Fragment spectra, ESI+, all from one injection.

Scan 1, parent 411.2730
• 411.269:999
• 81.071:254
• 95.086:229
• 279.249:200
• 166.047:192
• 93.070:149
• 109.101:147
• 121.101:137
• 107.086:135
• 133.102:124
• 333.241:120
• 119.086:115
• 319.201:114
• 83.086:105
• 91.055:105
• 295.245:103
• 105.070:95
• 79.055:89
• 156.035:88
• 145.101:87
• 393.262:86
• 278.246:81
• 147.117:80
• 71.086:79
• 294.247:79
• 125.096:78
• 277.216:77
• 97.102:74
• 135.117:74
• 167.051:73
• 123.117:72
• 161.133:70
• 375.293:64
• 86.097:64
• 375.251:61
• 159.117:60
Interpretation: Losses from the precursor: H2O to 393.262. Fragments with one fitting formula: 161.133 C12H17+, 159.117 C12H15+, 147.117 C11H15+, 145.101 C11H13+, 135.117 C10H15+, 133.102 C10H13+, 125.096 C8H13O+, 123.117 C9H15+, 121.101 C9H13+, 119.086 C9H11+, 109.101 C8H13+, 107.086 C8H11+, 105.070 C8H9+, 97.102 C7H13+, 95.086 C7H11+, 93.070 C7H9+, 91.055 C7H7+, 86.097 C5H12N+, 83.086 C6H11+. Possible markers: 91.055 (benzyl or tropylium), 86.097 (leucine or isoleucine immonium). Retention 693 s.

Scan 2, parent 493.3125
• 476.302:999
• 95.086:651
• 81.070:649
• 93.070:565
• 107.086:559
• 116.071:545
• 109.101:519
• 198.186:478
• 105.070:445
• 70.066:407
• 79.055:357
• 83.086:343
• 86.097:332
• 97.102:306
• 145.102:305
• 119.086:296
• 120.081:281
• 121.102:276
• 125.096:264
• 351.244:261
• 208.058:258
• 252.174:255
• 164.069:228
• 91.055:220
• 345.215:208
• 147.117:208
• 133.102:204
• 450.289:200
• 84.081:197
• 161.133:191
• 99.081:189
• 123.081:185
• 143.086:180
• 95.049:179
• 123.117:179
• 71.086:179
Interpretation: Fragments with one fitting formula: 161.133 C12H17+, 147.117 C11H15+, 145.102 C11H13+, 133.102 C10H13+, 125.096 C8H13O+, 123.117 C9H15+, 123.081 C8H11O+, 121.102 C9H13+, 120.081 C8H10N+, 119.086 C9H11+, 116.071 C5H10NO2+, 109.101 C8H13+, 107.086 C8H11+, 105.070 C8H9+, 99.081 C6H11O+, 97.102 C7H13+, 95.049 C6H7O+, 93.070 C7H9+, 91.055 C7H7+, 81.070 C6H9+. Possible markers: 120.081 (phenylalanine immonium), 91.055 (benzyl or tropylium). Retention 693 s.

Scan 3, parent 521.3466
• 81.071:999 (C6H9+)
• 107.086:896 (C8H11+)
• 503.335:887
• 97.102:847 (C7H13+)
• 95.086:789 (C7H11+)
• 109.102:780 (C8H13+)
• 93.070:719 (C7H9+)
• 79.055:686 (C6H7+)
• 83.086:646 (C6H11+)
• 485.326:601 (C30H45O5+)
• 119.086:583 (C9H11+)
• 125.096:548 (C8H13O+)
• 91.055:539 (C7H7+)
• 277.216:523 (C18H29O2+)
• 121.102:477 (C9H13+)
• 133.101:461 (C10H13+)
• 105.070:440 (C8H9+)
• 467.314:423
• 159.117:398 (C12H15+)
• 71.086:391 (C5H11+)
• 95.050:378 (C6H7O+)
• 145.102:376 (C11H13+)
• 300.149:372
• 333.204:348
• 275.201:317 (C18H27O2+)
• 131.086:314 (C10H11+)
• 227.128:302 (C12H19O4+)
• 189.112:278 (C9H17O4+)
• 301.152:275
• 149.096:266 (C10H13O+)
• 135.081:261 (C9H11O+)
• 117.070:259 (C9H9+)
• 109.065:251 (C7H9O+)
• 177.127:251 (C12H17O+)
• 157.101:251 (C12H13+)
• 475.341:249
Interpretation: Best ion formula, uncertain: C30H49O7+. Retention 694 s.

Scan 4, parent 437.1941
• 437.194:999 (C24H30NaO6+ precursor)
• 109.102:160 (C8H13+)
• 81.070:106 (C6H9+)
• 401.308:102
• 107.086:101 (C8H11+)
• 95.086:97 (C7H11+)
• 121.101:88 (C9H13+)
• 93.070:72 (C7H9+)
• 145.101:69 (C11H13+)
• 419.327:68
• 79.055:57 (C6H7+)
• 419.275:56
• 383.296:52
• 119.086:50 (C9H11+)
• 125.096:46 (C8H13O+)
• 133.101:46 (C10H13+)
• 105.070:45 (C8H9+)
• 97.102:43 (C7H13+)
• 135.117:41 (C10H15+)
• 91.055:39 (C7H7+)
• 163.112:39 (C11H15O+)
• 83.086:38 (C6H11+)
• 71.086:34 (C5H11+)
• 147.117:31 (C11H15+)
• 131.086:31 (C10H11+)
• 159.117:29 (C12H15+)
• 99.081:27 (C6H11O+)
• 300.127:27
• 171.117:25 (C13H15+)
• 117.070:25 (C9H9+)
• 135.081:24 (C9H11O+)
• 157.101:24 (C12H13+)
• 391.245:23
• 303.120:23 (C15H20NaO5+)
• 97.065:22 (C6H9O+)
• 187.149:22 (C14H19+)
Interpretation: Best ion formula, uncertain: C24H30NaO6+. A better scan would help confirm this. Retention 695 s.
Possible structures for C24H30O6 [M+Na]+ (probability): Eplerenone, COC(=O)C1CC2=CC(=O)CCC2(C)C23OC2CC2(C)C(CCC24CCC(=O)O4)C13, p=0.18 | CCc1ccc(C2C(O)(C(O)CO)C3(O)C(c4ccc(CC)cc4)C(O)C23O)cc1, p=0.03 | other, p=0.79

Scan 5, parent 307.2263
• 119.049:999 (C8H7O+)
• 95.086:989 (C7H11+)
• 81.070:952 (C6H9+)
• 93.070:779 (C7H9+)
• 291.232:776
• 145.101:775 (C11H13+)
• 107.086:721 (C8H11+)
• 277.216:699 (C18H29O2+)
• 105.070:698 (C8H9+)
• 109.101:663 (C8H13+)
• 121.101:625 (C9H13+)
• 71.086:599 (C5H11+)
• 79.055:592 (C6H7+)
• 99.081:560 (C6H11O+)
• 263.237:542 (C18H31O+)
• 91.055:533 (C7H7+)
• 135.117:482 (C10H15+)
• 119.086:472 (C9H11+)
• 291.196:470 (C18H27O3+)
• 133.101:454 (C10H13+)
• 97.065:358 (C6H9O+)
• 147.117:330 (C11H15+)
• 125.096:322 (C8H13O+)
• 149.133:316 (C11H17+)
• 151.112:313 (C10H15O+)
• 83.086:297 (C6H11+)
• 161.132:292 (C12H17+)
• 97.102:289 (C7H13+)
• 123.081:287 (C8H11O+)
• 95.050:275 (C6H7O+)
• 259.206:275 (C18H27O+)
• 109.065:270 (C7H9O+)
• 131.086:261 (C10H11+)
• 195.138:244 (C12H19O2+)
• 165.127:230 (C11H17O+)
• 173.096:216
Interpretation: A weak lead: MG 16:3, C19H32O4, [M+H-H2O]+. Retention 707 s.

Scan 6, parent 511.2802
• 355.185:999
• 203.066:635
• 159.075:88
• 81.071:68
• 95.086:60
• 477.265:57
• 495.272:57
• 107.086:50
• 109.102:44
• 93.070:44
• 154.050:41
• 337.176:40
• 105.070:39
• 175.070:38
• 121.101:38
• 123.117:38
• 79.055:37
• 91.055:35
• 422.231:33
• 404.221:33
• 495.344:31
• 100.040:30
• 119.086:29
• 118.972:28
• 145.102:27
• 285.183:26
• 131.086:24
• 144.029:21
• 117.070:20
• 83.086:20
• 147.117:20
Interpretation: C29H39N2O6+; most likely C29H38N2O6 as [M+H]+. No structure assigned. Retention 708 s.

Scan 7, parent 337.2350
• 95.086:999 (C7H11+)
• 81.070:763 (C6H9+)
• 119.049:694 (C8H7O+)
• 109.101:659 (C8H13+)
• 121.101:470 (C9H13+)
• 93.070:457 (C7H9+)
• 107.086:422 (C8H11+)
• 83.086:389 (C6H11+)
• 97.102:329 (C7H13+)
• 123.117:296 (C9H15+)
• 79.055:289 (C6H7+)
• 135.117:257 (C10H15+)
• 71.086:245 (C5H11+)
• 119.086:232 (C9H11+)
• 105.070:218 (C8H9+)
• 91.055:213 (C7H7+)
• 321.267:210
• 303.230:200
• 111.081:199 (C7H11O+)
• 133.101:198 (C10H13+)
• 97.065:179 (C6H9O+)
• 195.138:175 (C12H19O2+)
• 145.101:173 (C11H13+)
• 147.117:163 (C11H15+)
• 131.086:159 (C10H11+)
• 99.081:156 (C6H11O+)
• 159.117:150 (C12H15+)
• 149.132:149 (C11H17+)
• 111.117:142 (C8H15+)
• 123.081:135 (C8H11O+)
• 157.101:123 (C12H13+)
• 139.112:120 (C9H15O+)
• 151.112:120 (C10H15O+)
• 90.055:119
• 163.148:117 (C12H19+)
• 83.050:116 (C5H7O+)
Interpretation: Best ion formula, uncertain: C18H34NaO4+. The call may need more than this one scan. Retention 708 s.

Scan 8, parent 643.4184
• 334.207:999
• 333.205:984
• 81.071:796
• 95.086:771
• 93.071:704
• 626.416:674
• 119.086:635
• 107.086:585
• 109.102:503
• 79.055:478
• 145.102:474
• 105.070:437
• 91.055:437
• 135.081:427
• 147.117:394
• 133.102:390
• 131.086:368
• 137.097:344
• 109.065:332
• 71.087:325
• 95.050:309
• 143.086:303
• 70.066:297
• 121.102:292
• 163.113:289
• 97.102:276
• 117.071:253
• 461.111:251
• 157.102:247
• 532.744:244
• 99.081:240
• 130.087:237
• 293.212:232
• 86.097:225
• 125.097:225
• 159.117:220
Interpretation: Fragments with one fitting formula: 159.117 C12H15+, 157.102 C12H13+, 147.117 C11H15+, 145.102 C11H13+, 143.086 C11H11+, 131.086 C10H11+, 130.087 C6H12NO2+, 109.102 C8H13+, 109.065 C7H9O+, 105.070 C8H9+, 86.097 C5H12N+. Possible markers: 86.097 (leucine or isoleucine immonium). Retention 713 s.

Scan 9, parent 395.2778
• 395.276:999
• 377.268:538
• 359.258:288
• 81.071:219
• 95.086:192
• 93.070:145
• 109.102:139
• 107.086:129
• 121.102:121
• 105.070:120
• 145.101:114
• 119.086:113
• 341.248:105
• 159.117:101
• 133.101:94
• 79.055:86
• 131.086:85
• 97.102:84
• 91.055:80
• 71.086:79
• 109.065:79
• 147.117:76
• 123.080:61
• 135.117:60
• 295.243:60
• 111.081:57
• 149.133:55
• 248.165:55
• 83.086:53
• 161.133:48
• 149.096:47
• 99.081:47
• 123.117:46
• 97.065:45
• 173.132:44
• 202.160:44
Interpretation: Losses from the precursor: H2O to 377.268, 2 H2O to 359.258, 3 H2O to 341.248. Fragments with one fitting formula: 173.132 C13H17+, 161.133 C12H17+, 159.117 C12H15+, 149.133 C11H17+, 149.096 C10H13O+, 147.117 C11H15+, 145.101 C11H13+, 135.117 C10H15+, 133.101 C10H13+, 131.086 C10H11+, 123.117 C9H15+, 123.080 C8H11O+, 121.102 C9H13+, 119.086 C9H11+, 111.081 C7H11O+, 109.102 C8H13+, 109.065 C7H9O+, 107.086 C8H11+, 105.070 C8H9+, 99.081 C6H11O+, 97.102 C7H13+, 97.065 C6H9O+, 95.086 C7H11+, 93.070 C7H9+, 91.055 C7H7+, 83.086 C6H11+, 79.055 C6H7+. Retention 714 s.

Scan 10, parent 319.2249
• 107.050:999 (C7H7O+)
• 105.070:610 (C8H9+)
• 133.065:559 (C9H9O+)
• 95.086:443 (C7H11+)
• 81.070:389 (C6H9+)
• 293.211:384 (C18H29O3+)
• 303.231:380
• 109.102:302 (C8H13+)
• 79.055:299 (C6H7+)
• 107.086:280 (C8H11+)
• 93.070:280 (C7H9+)
• 91.055:268 (C7H7+)
• 121.101:253 (C9H13+)
• 119.086:250 (C9H11+)
• 117.070:220 (C9H9+)
• 123.117:174 (C9H15+)
• 147.117:169 (C11H15+)
• 133.101:165 (C10H13+)
• 95.050:161 (C6H7O+)
• 135.117:153 (C10H15+)
• 129.070:142 (C10H9+)
• 131.086:138 (C10H11+)
• 151.112:136 (C10H15O+)
• 71.086:123 (C5H11+)
• 97.102:122 (C7H13+)
• 159.081:121 (C11H11O+)
• 161.133:120 (C12H17+)
• 99.081:110 (C6H11O+)
• 123.081:110 (C8H11O+)
• 83.086:109 (C6H11+)
• 289.178:109
• 149.132:108 (C11H17+)
• 157.065:104 (C11H9O+)
• 109.065:101 (C7H9O+)
• 125.096:100 (C8H13O+)
• 235.111:99
Interpretation: Best ion formula, uncertain: C20H31O3+. Retention 716 s.

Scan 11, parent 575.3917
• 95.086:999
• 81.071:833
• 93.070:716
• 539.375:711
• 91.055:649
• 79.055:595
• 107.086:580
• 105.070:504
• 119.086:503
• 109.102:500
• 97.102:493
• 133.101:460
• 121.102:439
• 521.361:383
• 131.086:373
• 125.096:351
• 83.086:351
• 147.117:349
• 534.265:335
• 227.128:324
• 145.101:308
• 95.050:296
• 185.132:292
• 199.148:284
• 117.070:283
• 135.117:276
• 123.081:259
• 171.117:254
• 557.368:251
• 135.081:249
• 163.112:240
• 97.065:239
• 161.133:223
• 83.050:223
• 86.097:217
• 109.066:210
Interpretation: Losses from the precursor: 3 H2O to 521.361. Fragments with one fitting formula: 171.117 C13H15+, 163.112 C11H15O+, 161.133 C12H17+, 147.117 C11H15+, 145.101 C11H13+, 135.117 C10H15+, 135.081 C9H11O+, 133.101 C10H13+, 131.086 C10H11+, 125.096 C8H13O+, 123.081 C8H11O+, 121.102 C9H13+, 119.086 C9H11+, 117.070 C9H9+, 109.102 C8H13+, 107.086 C8H11+, 105.070 C8H9+, 97.102 C7H13+, 97.065 C6H9O+, 95.086 C7H11+, 95.050 C6H7O+, 93.070 C7H9+, 91.055 C7H7+, 86.097 C5H12N+, 83.050 C5H7O+, 79.055 C6H7+. Possible markers: 91.055 (benzyl or tropylium), 86.097 (leucine or isoleucine immonium). Retention 717 s.

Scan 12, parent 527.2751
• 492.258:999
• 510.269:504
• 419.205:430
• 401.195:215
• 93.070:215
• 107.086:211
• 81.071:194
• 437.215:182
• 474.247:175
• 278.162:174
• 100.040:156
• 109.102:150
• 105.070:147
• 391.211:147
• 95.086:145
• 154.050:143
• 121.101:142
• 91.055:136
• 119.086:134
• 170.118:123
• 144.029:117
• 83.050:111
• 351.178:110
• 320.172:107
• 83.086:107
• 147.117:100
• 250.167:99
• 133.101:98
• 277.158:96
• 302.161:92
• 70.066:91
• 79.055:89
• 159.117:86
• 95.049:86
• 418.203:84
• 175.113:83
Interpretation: Best ion formula, uncertain: C29H39N2O7+. Retention 718 s.

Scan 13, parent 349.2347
• 277.216:999 (C18H29O2+)
• 81.070:580 (C6H9+)
• 151.112:538 (C10H15O+)
• 93.070:534 (C7H9+)
• 95.050:511 (C6H7O+)
• 81.034:501 (C5H5O+)
• 79.055:387 (C6H7+)
• 107.086:384 (C8H11+)
• 105.070:315 (C8H9+)
• 95.086:311 (C7H11+)
• 133.101:290 (C10H13+)
• 91.055:274 (C7H7+)
• 161.132:245 (C12H17+)
• 109.102:244 (C8H13+)
• 147.117:218 (C11H15+)
• 83.050:191 (C5H7O+)
• 119.086:187 (C9H11+)
• 121.101:172 (C9H13+)
• 135.117:150 (C10H15+)
• 125.096:139 (C8H13O+)
• 149.132:132 (C11H17+)
• 83.086:130 (C6H11+)
• 97.102:121 (C7H13+)
• 109.065:113 (C7H9O+)
• 165.127:111 (C11H17O+)
• 241.195:101 (C18H25+)
• 171.117:99 (C13H15+)
• 259.206:98 (C18H27O+)
• 123.117:96 (C9H15+)
• 231.210:90 (C17H27+)
• 175.148:83 (C13H19+)
• 131.086:81 (C10H11+)
• 71.086:79 (C5H11+)
• 117.070:77 (C9H9+)
• 163.148:73 (C12H19+)
• 185.133:73 (C14H17+)
Interpretation: C19H34NaO4+; most likely C19H34O4 as [M+Na]+. No structure assigned. Class: Fatty Acyls. This ion alone may not settle the call. Retention 718 s.

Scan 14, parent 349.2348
• 277.216:999 (C18H29O2+)
• 95.050:566 (C6H7O+)
• 81.070:547 (C6H9+)
• 93.070:536 (C7H9+)
• 81.034:506 (C5H5O+)
• 151.112:485 (C10H15O+)
• 79.055:435 (C6H7+)
• 107.086:419 (C8H11+)
• 105.070:321 (C8H9+)
• 95.086:288 (C7H11+)
• 133.101:268 (C10H13+)
• 91.055:254 (C7H7+)
• 161.132:254 (C12H17+)
• 109.101:216 (C8H13+)
• 147.117:205 (C11H15+)
• 83.050:203 (C5H7O+)
• 119.086:175 (C9H11+)
• 121.101:165 (C9H13+)
• 135.117:157 (C10H15+)
• 125.096:142 (C8H13O+)
• 149.132:140 (C11H17+)
• 109.065:137 (C7H9O+)
• 83.086:137 (C6H11+)
• 97.102:124 (C7H13+)
• 241.195:117 (C18H25+)
• 171.117:103 (C13H15+)
• 165.127:97 (C11H17O+)
• 259.206:94 (C18H27O+)
• 123.117:85 (C9H15+)
• 163.148:81 (C12H19+)
• 117.070:80 (C9H9+)
• 231.210:76 (C17H27+)
• 131.086:75 (C10H11+)
• 249.221:75 (C17H29O+)
• 185.133:74 (C14H17+)
• 175.148:73 (C13H19+)
Interpretation: C19H34NaO4+; most likely C19H34O4 as [M+Na]+. No structure assigned. Class: Fatty Acyls. This ion alone may not settle the call. Retention 723 s.

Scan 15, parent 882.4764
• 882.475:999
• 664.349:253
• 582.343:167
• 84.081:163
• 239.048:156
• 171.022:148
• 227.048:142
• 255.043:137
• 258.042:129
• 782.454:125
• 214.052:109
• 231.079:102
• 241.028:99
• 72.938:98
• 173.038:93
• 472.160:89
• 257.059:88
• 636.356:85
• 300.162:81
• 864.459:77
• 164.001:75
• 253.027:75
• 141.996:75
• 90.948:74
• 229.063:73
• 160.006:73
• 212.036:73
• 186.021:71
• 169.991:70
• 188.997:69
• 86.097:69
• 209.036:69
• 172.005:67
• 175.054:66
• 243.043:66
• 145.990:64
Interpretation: Fragments with one fitting formula: 86.097 C5H12N+, 84.081 C5H10N+. Possible markers: 86.097 (leucine or isoleucine immonium), 84.081 (lysine or pipecolate immonium). Retention 724 s.

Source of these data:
Organism or sample type: Streptomyces clavuligerus
Instrument: Q Exactive
This injection: extract: methanol; genotype: nocE overexpression
Study: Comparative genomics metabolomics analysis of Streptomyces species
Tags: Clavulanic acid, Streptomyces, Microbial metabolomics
